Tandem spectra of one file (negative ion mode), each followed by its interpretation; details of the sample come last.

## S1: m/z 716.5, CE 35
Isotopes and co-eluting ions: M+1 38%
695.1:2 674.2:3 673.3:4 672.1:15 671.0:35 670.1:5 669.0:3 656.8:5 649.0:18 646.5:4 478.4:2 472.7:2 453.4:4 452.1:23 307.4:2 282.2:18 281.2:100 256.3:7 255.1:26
Ion formula probably C39H75NO8P-. This spectrum alone may not be enough to confirm it. Observed at 56.2 min.

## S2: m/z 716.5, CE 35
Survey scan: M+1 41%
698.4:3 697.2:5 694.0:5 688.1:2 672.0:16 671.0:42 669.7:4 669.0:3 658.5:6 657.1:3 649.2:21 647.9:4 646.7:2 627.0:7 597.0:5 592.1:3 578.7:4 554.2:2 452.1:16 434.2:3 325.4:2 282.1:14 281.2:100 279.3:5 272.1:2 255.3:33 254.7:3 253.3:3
Ion formula probably C39H75NO8P-. This spectrum alone may not be enough to confirm it. Observed at 55.9 min.

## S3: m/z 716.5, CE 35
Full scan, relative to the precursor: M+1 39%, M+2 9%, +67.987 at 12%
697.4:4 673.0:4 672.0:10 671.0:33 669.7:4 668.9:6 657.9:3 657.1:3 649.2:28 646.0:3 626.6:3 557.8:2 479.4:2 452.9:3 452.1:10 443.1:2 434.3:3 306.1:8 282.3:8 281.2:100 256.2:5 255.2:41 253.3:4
Ion formula probably C39H75NO8P-. This spectrum alone may not be enough to confirm it. Observed at 56.1 min.

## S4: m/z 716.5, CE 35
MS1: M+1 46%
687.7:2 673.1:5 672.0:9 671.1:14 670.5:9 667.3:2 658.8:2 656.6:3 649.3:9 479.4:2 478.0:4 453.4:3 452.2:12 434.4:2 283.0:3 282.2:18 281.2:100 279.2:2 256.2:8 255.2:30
Ion formula probably C39H75NO8P-. This spectrum alone may not be enough to confirm it. Observed at 57.1 min.

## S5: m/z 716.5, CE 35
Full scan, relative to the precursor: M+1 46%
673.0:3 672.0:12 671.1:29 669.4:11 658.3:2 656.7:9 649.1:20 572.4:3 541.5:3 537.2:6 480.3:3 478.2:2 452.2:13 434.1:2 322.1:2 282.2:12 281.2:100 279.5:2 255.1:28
Ion formula probably C39H75NO8P-. This spectrum alone may not be enough to confirm it. Observed at 55.4 min.

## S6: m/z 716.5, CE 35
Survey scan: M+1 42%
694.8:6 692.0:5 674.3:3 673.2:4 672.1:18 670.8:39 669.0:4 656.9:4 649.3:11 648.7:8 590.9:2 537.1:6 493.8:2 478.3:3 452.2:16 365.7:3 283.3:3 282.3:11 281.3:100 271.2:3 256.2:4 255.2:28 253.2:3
Ion formula probably C39H75NO8P-. This spectrum alone may not be enough to confirm it. Observed at 55.3 min.

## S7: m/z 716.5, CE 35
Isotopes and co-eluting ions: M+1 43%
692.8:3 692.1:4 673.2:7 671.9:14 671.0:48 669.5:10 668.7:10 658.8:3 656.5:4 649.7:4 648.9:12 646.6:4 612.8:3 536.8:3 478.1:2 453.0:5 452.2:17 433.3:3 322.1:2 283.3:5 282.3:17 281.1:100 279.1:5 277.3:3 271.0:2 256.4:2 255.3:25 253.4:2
Ion formula probably C39H75NO8P-. This spectrum alone may not be enough to confirm it. Observed at 55.4 min.

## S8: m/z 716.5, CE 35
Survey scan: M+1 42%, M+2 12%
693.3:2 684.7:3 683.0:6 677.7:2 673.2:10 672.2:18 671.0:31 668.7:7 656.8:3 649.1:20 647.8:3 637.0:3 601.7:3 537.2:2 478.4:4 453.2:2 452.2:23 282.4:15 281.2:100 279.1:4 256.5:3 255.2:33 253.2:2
Ion formula probably C39H75NO8P-. This spectrum alone may not be enough to confirm it. Observed at 55.6 min.
